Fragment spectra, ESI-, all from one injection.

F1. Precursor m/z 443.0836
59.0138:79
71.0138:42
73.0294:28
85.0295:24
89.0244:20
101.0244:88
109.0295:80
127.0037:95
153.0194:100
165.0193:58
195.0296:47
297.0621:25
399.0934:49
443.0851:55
Tentative composition C18H19O13-. (p = 0.83). CE 27.5.
Peak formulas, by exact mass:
- 443.0851 = C18H19O13- (precursor)
- 399.0934 = C17H19O11- loss of CO2
- 297.0621 = C13H13O8-
- 195.0296 = C9H7O5-
- 165.0193 = C8H5O4-
- 153.0194 = C7H5O4-
- 127.0037 = C5H3O4-
- 109.0295 = C6H5O2-
- 101.0244 = C4H5O3-
- 89.0244 = C3H5O3-
- 85.0295 = C4H5O2-
- 73.0294 = C3H5O2-
- 71.0138 = C3H3O2-
- 59.0138 = C2H3O2-

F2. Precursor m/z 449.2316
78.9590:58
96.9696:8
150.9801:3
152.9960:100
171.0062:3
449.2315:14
A weak lead: LPA 18:2;O, C21H39O8P, [M-H]-. (p = 0.94). CE 27.5.
Peak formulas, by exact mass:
- 449.2315 = C21H38O8P- (precursor)
- 152.9960 = C3H6O5P-
- 96.9696 = H2O4P-
- 78.9590 = O3P-

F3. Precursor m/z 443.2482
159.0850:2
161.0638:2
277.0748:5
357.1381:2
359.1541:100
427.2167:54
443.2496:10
Candidate ion formulas, none certain: C23H39O6S- (79% of fragment height); C24H35N4O2S- (71% of fragment height). CE 27.5.

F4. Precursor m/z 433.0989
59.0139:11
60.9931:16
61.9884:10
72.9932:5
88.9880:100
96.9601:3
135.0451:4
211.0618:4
Tentative composition C17H21O13-. (p = 0.85). CE 27.5.
Peak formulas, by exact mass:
- 135.0451 = C8H7O2-
- 88.9880 = C2HO4-
- 72.9932 = C2HO3-
- 60.9931 = CHO3-
- 59.0139 = C2H3O2-

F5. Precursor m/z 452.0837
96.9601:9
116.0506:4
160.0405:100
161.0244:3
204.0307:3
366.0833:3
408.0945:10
Candidate ion formulas, none certain: C20H22NO7S2- (92% of fragment height). CE 27.5.

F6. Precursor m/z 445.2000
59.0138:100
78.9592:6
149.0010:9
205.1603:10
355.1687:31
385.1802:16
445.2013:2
Losses from the precursor: C2H4O2 to 385.1802. Candidate ion formulas, none certain: C21H34O8P- (87% of fragment height); C22H34ClO7- (84% of fragment height). The first would be C21H35O8P as [M-H]-. If C21H34O8P-: assigned ions: 385.1802 C19H30O6P-, 355.1687 C18H28O5P-, 205.1603 C14H21O-, 149.0010 C4H6O4P-, 78.9592 O3P-, 59.0138 C2H3O2-. CE 27.5.

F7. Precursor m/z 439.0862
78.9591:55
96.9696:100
Tentative composition C12H24O15P-. (p = 0.67). CE 27.5.
Peak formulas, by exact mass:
- 96.9696 = H2O4P-
- 78.9591 = O3P-

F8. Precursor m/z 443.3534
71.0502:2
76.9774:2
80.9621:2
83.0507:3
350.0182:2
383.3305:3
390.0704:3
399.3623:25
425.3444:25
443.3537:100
Composition C29H47O3-; not identified further. CE 27.5.

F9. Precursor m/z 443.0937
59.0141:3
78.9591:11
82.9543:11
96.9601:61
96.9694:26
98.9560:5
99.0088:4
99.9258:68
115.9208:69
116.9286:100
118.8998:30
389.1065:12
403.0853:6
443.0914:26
Reads as inorganic or metal-containing ion. (p = 0.80). CE 27.5.

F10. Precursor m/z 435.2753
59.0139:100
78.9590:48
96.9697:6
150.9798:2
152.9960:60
Composition C25H39O6-; not identified further. Some main peaks are unassigned, so the spectrum may be mixed. CE 27.5.

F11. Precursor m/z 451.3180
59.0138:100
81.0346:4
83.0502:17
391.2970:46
Losses from the precursor: C2H4O2 to 391.2970. Candidate ion formulas, none certain: C25H43N2O5- (96% of fragment height). The first would be C25H44N2O5 as [M-H]-. If C25H43N2O5-: fragment formulas: 391.2970 C23H39N2O3-, 83.0502 C5H7O-, 81.0346 C5H5O-, 59.0138 C2H3O2-. CE 27.5.

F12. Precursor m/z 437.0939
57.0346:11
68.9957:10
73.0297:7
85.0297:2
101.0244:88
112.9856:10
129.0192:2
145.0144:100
Tentative composition C16H21O14-. (p = 0.61). CE 27.5.
Peak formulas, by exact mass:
- 145.0144 = C5H5O5-
- 101.0244 = C4H5O3-
- 73.0297 = C3H5O2-
- 57.0346 = C3H5O-

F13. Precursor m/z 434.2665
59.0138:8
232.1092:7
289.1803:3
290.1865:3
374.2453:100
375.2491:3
Likely formula C21H33N3O3 ([M+CH3COO]-, ion C23H36N3O5-). (p = 0.78). CE 27.5.
Peak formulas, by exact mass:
- 374.2453 = C21H32N3O3- loss of C2H4O2
- 232.1092 = C12H14N3O2-
- 59.0138 = C2H3O2-
Possible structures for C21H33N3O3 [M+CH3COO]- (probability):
- 49% CC(C)(C)C(=O)Nc1cc(NC(=O)C(C)(C)C)cc(NC(=O)C(C)(C)C)c1
- 4% N-[3,5-bis(3-methylbutanoylamino)phenyl]-3-methylbutanamide, CC(C)CC(=O)Nc1cc(NC(=O)CC(C)C)cc(NC(=O)CC(C)C)c1
- 47% something else

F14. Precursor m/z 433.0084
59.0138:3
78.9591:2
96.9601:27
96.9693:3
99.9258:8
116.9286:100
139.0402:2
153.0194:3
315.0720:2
Reads as inorganic or metal-containing ion. (p = 0.65). CE 27.5.

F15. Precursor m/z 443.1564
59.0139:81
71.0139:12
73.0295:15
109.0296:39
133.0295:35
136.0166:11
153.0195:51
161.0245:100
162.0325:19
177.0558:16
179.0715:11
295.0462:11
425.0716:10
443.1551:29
Likely formula C20H28O11 ([M-H]-, ion C20H27O11-). (p = 0.85). CE 27.5.
Peak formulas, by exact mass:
- 443.1551 = C20H27O11- (precursor)
- 295.0462 = C13H11O8-
- 179.0715 = C10H11O3-
- 177.0558 = C10H9O3-
- 162.0325 = C9H6O3-•
- 161.0245 = C9H5O3-
- 153.0195 = C7H5O4-
- 136.0166 = C7H4O3-•
- 133.0295 = C8H5O2-
- 109.0296 = C6H5O2-
- 73.0295 = C3H5O2-
- 71.0139 = C3H3O2-
- 59.0139 = C2H3O2-

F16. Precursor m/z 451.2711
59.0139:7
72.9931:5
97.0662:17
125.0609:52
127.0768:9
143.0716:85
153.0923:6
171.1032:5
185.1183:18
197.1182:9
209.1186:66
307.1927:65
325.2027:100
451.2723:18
Candidate ion formulas, none certain: C26H35N4O3- (90% of fragment height); C25H39O7- (90% of fragment height). The first would be C26H36N4O3 as [M-H]-. If C26H35N4O3-: peaks explained: 325.2027 C19H25N4O-, 307.1927 C19H23N4-, 209.1186 C12H17O3-, 197.1182 C11H17O3-, 185.1183 C10H17O3-, 171.1032 C9H15O3-, 153.0923 C9H13O2-, 143.0716 C7H11O3-, 127.0768 C7H11O2-, 125.0609 C7H9O2-, 97.0662 C6H9O-, 72.9931 C2HO3-, 59.0139 C2H3O2-. CE 27.5.

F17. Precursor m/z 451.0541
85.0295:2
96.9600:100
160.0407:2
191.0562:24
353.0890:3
Tentative composition C16H19O13S-. (p = 0.70). CE 27.5.
Peak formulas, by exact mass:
- 191.0562 = C7H11O6-
- 96.9600 = HO4S-
Possible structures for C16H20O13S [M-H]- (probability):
- 11% O=C(CC(OS(=O)(=O)O)c1ccc(O)c(O)c1)OC1CC(O)(C(=O)O)CC(O)C1O (in silico)
- 89% something else

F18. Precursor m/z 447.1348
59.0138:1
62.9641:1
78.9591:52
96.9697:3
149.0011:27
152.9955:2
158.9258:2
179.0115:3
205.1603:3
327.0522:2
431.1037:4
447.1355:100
Tentative composition C19H29O8P2-. (p = 0.57). CE 27.5.
Peak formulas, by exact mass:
- 447.1355 = C19H29O8P2- (precursor)
- 431.1037 = C18H25O8P2- loss of CH4
- 205.1603 = C14H21O-
- 179.0115 = C5H8O5P-
- 152.9955 = C3H6O5P-
- 149.0011 = C4H6O4P-
- 96.9697 = H2O4P-
- 78.9591 = O3P-
Possible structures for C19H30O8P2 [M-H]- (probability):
- 47% CC(C)(C)c1ccc(OP2(=O)OCC3(COP(=O)(O)OC3)CO2)c(C(C)(C)C)c1
- 53% something else

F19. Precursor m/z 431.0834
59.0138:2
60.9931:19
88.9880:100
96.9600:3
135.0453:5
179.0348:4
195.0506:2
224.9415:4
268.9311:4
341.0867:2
Candidate ion formulas, none certain: C21H20ClN2O4S- (88% of fragment height). CE 27.5.

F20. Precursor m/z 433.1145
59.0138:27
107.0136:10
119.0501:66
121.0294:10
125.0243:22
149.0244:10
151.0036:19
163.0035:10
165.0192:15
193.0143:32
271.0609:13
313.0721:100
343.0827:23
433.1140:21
[M-H]- of C21H22O10; probably 8-C-Glucosylnaringenin, O=C1CC(c2ccc(O)cc2)Oc2c1c(O)cc(O)c2C1OC(CO)C(O)C(O)C1O or a near isomer. Likely class: Flavonoids. (p = 0.85). CE 27.5.
Peak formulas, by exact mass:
- 433.1140 = C21H21O10- (precursor)
- 343.0827 = C18H15O7- loss of C3H6O3
- 313.0721 = C17H13O6-
- 271.0609 = C15H11O5-
- 193.0143 = C9H5O5-
- 165.0192 = C8H5O4-
- 149.0244 = C8H5O3-
- 125.0243 = C6H5O3-
- 121.0294 = C7H5O2-
- 119.0501 = C8H7O-
- 59.0138 = C2H3O2-
Possible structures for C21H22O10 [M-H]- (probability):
- 17% Hemiphloin, O=C1CC(c2ccc(O)cc2)Oc2cc(O)c(C3OC(CO)C(O)C(O)C3O)c(O)c21
- 13% 8-C-Glucosylnaringenin, O=C1CC(c2ccc(O)cc2)Oc2c1c(O)cc(O)c2C1OC(CO)C(O)C(O)C1O
- 70% something else

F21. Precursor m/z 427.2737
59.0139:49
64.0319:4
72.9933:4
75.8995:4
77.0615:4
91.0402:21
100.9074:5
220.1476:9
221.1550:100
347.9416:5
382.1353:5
Small ions: 91.0402 C3H7O3-, 59.0139 C2H3O2-. Candidate ion formulas, none certain: C20H43O7S- (73% of fragment height). CE 27.5.

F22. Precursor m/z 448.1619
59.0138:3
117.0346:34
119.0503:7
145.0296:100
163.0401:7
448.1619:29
Candidate ion formulas, none certain: C22H26NO9- (100% of fragment height); C23H30NO4S2- (100% of fragment height). The first would be C22H27NO9 as [M-H]-. If C22H26NO9-: fragments: 163.0401 C9H7O3-, 145.0296 C9H5O2-, 119.0503 C8H7O-, 117.0346 C8H5O-. CE 27.5.

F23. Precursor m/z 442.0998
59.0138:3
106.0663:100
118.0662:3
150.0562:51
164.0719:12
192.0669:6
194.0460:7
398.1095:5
Candidate ion formulas, none certain: C18H20NO12- (100% of fragment height); C19H24NO7S2- (100% of fragment height). The first would be C18H21NO12 as [M-H]-. If C18H20NO12-: assigned ions: 398.1095 C17H20NO10-, 194.0460 C9H8NO4-, 192.0669 C10H10NO3-, 164.0719 C9H10NO2-, 150.0562 C8H8NO2-, 106.0663 C7H8N-. CE 27.5.

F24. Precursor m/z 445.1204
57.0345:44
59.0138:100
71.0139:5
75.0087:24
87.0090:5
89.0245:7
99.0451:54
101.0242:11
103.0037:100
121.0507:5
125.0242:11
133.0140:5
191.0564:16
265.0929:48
Tentative composition C15H25O15-. (p = 0.79). CE 27.5.
Peak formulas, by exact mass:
- 265.0929 = C10H17O8-
- 191.0564 = C7H11O6-
- 133.0140 = C4H5O5-
- 125.0242 = C6H5O3-
- 121.0507 = C4H9O4-
- 103.0037 = C3H3O4-
- 101.0242 = C4H5O3-
- 99.0451 = C5H7O2-
- 89.0245 = C3H5O3-
- 87.0090 = C3H3O3-
- 75.0087 = C2H3O3-
- 71.0139 = C3H3O2-
- 59.0138 = C2H3O2-
- 57.0345 = C3H5O-

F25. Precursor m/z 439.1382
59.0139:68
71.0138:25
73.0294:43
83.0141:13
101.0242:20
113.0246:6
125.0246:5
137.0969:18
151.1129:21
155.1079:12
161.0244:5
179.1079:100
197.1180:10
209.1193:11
Small ions: 155.1079 C9H15O2-, 151.1129 C10H15O-, 137.0969 C9H13O-, 125.0246 C6H5O3-, 113.0246 C5H5O3-, 101.0242 C4H5O3-, 83.0141 C4H3O2-, 73.0294 C3H5O2-, 71.0138 C3H3O2-, 59.0139 C2H3O2-. CE 27.5.

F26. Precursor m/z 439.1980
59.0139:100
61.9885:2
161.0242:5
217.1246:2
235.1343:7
Tentative composition C22H31O9-. (p = 0.68). CE 27.5.
Peak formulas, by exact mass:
- 235.1343 = C14H19O3-
- 161.0242 = C9H5O3-
- 59.0139 = C2H3O2-

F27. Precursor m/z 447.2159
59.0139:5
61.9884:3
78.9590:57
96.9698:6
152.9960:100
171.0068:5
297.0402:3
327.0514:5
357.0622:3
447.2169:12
Likely the lipid LPA 18:3;O (C21H37O8P, [M-H]-). (p = 0.80). CE 27.5.
Peak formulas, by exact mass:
- 447.2169 = C21H36O8P- (precursor)
- 171.0068 = C3H8O6P-
- 152.9960 = C3H6O5P-
- 96.9698 = H2O4P-
- 78.9590 = O3P-
- 59.0139 = C2H3O2-

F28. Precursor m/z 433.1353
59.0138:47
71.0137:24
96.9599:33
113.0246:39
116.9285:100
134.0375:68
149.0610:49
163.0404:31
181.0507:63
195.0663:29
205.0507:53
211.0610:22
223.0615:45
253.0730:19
Tentative composition C18H25O12-. (p = 0.87). CE 27.5.
Peak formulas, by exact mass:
- 223.0615 = C11H11O5-
- 211.0610 = C10H11O5-
- 205.0507 = C11H9O4-
- 195.0663 = C10H11O4-
- 181.0507 = C9H9O4-
- 163.0404 = C9H7O3-
- 149.0610 = C9H9O2-
- 134.0375 = C8H6O2-•
- 113.0246 = C5H5O3-
- 71.0137 = C3H3O2-
- 59.0138 = C2H3O2-

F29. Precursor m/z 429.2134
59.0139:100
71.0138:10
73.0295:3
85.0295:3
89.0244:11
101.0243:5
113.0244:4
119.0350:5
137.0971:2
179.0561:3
Likely formula C21H34O9 ([M-H]-, ion C21H33O9-). (p = 0.74). CE 27.5.
Peak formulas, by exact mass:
- 119.0350 = C4H7O4-
- 113.0244 = C5H5O3-
- 101.0243 = C4H5O3-
- 89.0244 = C3H5O3-
- 71.0138 = C3H3O2-
- 59.0139 = C2H3O2-

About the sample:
Species named by the depositors: Alsophila spinulosa
Mass spectrometer: Q Exactive
Study: Reference metabolome of Alsophila spinulosa, several tissues, redundant spectra removed
